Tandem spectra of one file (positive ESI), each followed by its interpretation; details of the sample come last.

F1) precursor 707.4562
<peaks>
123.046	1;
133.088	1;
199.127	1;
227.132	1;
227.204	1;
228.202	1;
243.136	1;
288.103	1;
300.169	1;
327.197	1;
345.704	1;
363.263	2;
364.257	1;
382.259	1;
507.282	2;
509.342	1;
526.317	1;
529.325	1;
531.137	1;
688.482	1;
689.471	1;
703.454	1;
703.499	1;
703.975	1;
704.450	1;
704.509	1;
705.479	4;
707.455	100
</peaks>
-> Best ion formula, uncertain: C34H68NaO13+. A better scan would help confirm this. Eluted at 365 s.

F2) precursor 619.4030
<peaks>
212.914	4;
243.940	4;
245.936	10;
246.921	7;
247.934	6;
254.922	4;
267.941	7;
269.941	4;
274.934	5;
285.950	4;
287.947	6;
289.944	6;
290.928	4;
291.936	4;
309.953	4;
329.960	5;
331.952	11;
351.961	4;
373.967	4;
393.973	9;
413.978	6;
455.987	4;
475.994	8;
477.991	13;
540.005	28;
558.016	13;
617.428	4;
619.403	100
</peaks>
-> Best ion formula, uncertain: C30H60NaO11+. A better scan would help confirm this. Eluted at 366 s.

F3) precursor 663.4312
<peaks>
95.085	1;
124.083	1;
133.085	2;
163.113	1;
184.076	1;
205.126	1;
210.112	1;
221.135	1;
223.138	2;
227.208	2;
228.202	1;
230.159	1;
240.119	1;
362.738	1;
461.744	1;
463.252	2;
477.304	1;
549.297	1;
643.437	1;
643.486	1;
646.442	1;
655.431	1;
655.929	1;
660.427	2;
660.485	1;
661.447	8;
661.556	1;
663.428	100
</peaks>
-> Best ion formula, uncertain: C32H64NaO12+. This ion alone may not settle the call. Eluted at 366 s.
